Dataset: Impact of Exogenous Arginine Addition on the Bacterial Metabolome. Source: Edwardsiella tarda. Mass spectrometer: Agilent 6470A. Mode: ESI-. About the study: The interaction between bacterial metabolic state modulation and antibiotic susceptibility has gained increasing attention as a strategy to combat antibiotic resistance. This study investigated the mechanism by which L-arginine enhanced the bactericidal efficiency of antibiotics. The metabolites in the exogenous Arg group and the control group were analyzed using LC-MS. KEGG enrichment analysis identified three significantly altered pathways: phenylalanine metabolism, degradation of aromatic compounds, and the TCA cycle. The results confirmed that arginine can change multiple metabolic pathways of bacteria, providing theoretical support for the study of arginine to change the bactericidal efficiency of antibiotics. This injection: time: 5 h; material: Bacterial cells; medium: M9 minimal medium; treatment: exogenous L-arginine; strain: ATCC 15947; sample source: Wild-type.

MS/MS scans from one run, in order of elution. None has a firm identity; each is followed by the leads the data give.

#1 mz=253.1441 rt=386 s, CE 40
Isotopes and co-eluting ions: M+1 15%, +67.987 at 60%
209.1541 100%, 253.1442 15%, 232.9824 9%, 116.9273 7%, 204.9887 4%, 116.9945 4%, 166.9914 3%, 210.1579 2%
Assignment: Tentatively C=C1C(=O)OC(CCCCCCCC)C1C(=O)O (C14H22O4, [M-H]-). Confidence 0.67.
Candidates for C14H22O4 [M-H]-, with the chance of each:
C=C1C(=O)OC(CCCCCCCC)C1C(=O)O, p=0.67
4-octyl-3,3a,4,6a-tetrahydrofuro[2,3-c]furan-2,6-dione, CCCCCCCCC1OC(=O)C2OC(=O)CC12, p=0.03
not listed, p=0.30
Annotated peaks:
253.1442 precursor
209.1541 C13H21O2- (CO2 lost)

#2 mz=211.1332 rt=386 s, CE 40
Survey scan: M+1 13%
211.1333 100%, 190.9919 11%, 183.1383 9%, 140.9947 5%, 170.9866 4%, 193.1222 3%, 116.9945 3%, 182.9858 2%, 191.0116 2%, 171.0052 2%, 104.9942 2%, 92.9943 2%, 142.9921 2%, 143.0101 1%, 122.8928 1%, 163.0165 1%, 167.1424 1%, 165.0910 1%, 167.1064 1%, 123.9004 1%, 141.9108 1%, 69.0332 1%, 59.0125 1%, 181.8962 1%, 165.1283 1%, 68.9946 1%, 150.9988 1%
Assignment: Ion formula probably C12H19O3-.

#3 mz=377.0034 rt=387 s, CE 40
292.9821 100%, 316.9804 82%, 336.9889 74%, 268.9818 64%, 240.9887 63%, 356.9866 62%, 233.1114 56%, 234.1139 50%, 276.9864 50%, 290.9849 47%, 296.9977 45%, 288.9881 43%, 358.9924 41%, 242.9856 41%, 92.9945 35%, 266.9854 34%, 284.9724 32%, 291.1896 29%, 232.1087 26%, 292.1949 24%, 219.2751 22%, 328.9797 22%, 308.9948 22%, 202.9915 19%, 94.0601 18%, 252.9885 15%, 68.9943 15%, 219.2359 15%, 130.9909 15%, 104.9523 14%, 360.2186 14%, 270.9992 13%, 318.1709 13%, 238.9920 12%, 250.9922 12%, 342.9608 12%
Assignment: Precursor loses H2O to 358.9924, C2H4O2 to 316.9804. No formula scored well. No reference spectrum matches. The spectrum may be mixed.

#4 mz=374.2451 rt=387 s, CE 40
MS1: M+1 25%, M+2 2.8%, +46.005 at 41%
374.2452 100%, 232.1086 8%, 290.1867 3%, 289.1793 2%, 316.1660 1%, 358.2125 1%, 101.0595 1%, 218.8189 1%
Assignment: Tentatively CC(C)(C)C(=O)Nc1cc(NC(=O)C(C)(C)C)cc(NC(=O)C(C)(C)C)c1 (C21H33N3O3, [M-H]-). Confidence 0.65.
Candidates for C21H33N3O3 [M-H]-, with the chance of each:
CC(C)(C)C(=O)Nc1cc(NC(=O)C(C)(C)C)cc(NC(=O)C(C)(C)C)c1, p=0.65
CC(C)(C)C(=O)Nc1ccc(NC(=O)C(C)(C)C)c(NC(=O)C(C)(C)C)c1, p=0.03
not listed, p=0.32
Annotated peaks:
374.2452 precursor
358.2125 C20H28N3O3- (CH4 lost)
316.1660 C17H22N3O3- (C4H10 lost)
290.1867 C16H24N3O2- (C5H8O lost)
289.1793 C18H25O3- (C3H7N3 lost)
232.1086 C12H14N3O2- (C9H18O lost)
101.0595 C5H9O2-

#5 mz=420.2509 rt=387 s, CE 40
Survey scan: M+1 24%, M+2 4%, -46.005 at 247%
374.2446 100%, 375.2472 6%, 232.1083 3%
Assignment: Ion formula probably C22H34N3O5-. Confidence 0.82.
Annotated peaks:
374.2446 C21H32N3O3- (CH2O2 lost)

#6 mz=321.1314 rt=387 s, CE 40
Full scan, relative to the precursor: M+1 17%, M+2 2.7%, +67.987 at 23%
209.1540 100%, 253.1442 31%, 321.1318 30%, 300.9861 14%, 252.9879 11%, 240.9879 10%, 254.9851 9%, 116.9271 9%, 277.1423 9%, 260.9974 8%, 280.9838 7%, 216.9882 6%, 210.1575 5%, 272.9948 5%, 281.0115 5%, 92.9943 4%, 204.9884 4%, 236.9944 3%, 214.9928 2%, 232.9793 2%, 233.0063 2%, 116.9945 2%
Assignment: Tentatively C=C1C(=O)OC(CCCCCCCC)C1C(=O)O (C14H22O4, [M-H+HCOONa]-). This ion alone may not settle the call. Confidence 0.63.
Annotated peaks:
321.1318 precursor
277.1423 C14H22NaO4- (CO2 lost)
253.1442 C14H21O4- (CHNaO2 lost)
209.1540 C13H21O2- (C2HNaO4 lost)
92.9943 C3H2NaO2-

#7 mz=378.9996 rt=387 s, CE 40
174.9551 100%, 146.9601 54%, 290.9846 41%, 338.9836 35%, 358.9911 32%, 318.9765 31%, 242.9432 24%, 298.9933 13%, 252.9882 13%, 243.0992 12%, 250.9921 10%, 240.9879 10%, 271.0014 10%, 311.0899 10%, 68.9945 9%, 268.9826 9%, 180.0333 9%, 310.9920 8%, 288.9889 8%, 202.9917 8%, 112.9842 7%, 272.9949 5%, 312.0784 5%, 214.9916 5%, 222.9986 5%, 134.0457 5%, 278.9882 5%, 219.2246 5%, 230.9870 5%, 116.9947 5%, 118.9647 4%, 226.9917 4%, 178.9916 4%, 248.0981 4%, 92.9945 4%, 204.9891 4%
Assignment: Precursor loses HF to 358.9911, C2H4O2 to 318.9765. No formula scored well. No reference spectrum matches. The spectrum may be mixed.

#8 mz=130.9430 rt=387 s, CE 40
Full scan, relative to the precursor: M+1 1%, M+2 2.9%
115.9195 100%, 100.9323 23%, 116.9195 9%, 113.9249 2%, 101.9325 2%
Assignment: Likely inorganic or metal-containing ion. Confidence 0.80.

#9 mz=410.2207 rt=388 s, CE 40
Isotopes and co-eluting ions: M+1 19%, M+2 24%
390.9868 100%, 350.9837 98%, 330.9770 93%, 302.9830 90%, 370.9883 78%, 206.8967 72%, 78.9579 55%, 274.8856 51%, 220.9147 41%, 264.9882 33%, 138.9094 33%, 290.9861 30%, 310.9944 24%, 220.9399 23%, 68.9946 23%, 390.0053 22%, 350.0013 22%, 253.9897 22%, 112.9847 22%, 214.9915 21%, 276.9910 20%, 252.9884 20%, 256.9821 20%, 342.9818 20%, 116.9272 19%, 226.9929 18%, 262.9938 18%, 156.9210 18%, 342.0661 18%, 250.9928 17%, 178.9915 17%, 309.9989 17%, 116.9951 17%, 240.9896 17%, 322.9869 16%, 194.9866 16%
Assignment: Ion formula probably C21H33ClN3O3-. This ion alone may not settle the call. Some main peaks are unassigned, so the spectrum may be mixed.

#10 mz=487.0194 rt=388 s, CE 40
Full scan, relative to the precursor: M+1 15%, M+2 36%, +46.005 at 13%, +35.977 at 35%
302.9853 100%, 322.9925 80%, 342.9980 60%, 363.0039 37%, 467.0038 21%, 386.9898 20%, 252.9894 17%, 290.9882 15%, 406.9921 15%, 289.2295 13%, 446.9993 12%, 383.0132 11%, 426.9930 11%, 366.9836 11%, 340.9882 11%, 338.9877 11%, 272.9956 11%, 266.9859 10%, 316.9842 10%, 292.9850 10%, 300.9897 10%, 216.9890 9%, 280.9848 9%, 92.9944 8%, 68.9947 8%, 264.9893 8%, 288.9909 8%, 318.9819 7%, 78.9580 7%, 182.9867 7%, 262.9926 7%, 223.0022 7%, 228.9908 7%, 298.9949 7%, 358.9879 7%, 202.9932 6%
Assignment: Likely metal adduct ion. Confidence 0.50.

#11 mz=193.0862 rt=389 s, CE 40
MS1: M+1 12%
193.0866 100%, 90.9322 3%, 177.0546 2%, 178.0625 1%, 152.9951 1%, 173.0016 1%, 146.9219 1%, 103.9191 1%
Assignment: Ion formula probably C11H13O3-. This ion alone may not settle the call.

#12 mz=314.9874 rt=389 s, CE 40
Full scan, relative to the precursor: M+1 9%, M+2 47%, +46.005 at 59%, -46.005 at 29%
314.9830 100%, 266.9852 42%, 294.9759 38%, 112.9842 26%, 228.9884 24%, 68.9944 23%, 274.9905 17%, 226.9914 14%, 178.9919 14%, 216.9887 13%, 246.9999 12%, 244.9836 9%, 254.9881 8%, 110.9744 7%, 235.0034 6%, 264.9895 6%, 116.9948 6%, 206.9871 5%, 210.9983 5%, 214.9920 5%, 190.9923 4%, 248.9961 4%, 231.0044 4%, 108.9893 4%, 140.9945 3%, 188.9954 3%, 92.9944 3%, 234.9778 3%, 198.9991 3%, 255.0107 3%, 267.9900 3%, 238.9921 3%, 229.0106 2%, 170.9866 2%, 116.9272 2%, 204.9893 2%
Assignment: Ion formula probably C9H3F7NaO3-. This ion alone may not settle the call. Confidence 0.58.
Annotated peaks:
314.9830 precursor
264.9895 C8H3F5NaO3- (CF2 lost)
246.9999 C8H2F7O- (CHNaO2 lost)
234.9778 C7HF5NaO2- (C2H2F2O lost)
231.0044 C8H2F7- (CHNaO3 lost)
112.9842 C2F3O2-

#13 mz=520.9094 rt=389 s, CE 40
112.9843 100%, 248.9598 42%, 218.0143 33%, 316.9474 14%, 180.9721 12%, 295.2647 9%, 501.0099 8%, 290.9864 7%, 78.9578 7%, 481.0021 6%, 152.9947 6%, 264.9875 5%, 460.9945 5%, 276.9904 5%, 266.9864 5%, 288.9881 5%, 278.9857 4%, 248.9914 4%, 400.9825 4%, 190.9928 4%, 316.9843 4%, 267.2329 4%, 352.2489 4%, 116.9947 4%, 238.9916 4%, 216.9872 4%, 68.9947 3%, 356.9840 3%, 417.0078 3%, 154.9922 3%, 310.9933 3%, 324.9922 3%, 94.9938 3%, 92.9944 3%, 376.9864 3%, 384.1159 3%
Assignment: Likely inorganic or metal-containing ion. This scan alone may not settle the call. Confidence 0.78. The spectrum may be mixed.

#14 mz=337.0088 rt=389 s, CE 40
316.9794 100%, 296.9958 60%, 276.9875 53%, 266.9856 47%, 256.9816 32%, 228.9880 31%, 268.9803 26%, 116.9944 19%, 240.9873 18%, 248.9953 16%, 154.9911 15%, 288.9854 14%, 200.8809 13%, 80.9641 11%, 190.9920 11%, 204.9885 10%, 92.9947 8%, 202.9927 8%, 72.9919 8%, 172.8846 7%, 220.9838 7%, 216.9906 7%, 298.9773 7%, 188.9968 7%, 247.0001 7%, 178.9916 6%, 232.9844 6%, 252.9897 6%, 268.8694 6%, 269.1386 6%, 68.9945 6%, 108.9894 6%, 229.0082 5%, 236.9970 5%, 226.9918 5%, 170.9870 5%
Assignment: Precursor loses C2H4O2 to 276.9875. No formula scored well. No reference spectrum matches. The spectrum may be mixed.

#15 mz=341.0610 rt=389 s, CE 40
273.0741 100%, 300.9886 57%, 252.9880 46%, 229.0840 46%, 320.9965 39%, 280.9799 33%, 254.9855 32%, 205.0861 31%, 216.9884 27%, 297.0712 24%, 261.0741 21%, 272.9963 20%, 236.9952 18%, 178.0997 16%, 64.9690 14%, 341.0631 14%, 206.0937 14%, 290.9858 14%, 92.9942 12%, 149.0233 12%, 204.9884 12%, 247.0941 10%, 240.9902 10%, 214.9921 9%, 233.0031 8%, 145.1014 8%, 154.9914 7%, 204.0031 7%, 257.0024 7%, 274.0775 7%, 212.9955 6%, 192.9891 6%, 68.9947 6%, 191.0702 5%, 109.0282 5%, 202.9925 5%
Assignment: No formula scored well. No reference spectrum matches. The spectrum may be mixed.

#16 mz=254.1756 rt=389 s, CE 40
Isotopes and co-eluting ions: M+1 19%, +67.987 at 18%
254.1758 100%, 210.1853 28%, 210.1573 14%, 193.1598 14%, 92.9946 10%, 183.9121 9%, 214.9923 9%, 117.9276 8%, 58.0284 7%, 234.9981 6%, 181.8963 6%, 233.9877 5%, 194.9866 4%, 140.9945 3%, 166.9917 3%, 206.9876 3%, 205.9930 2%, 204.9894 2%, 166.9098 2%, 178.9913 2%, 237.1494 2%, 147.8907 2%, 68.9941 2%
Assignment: Likely formula C14H25NO3 ([M-H]-, ion C14H24NO3-).
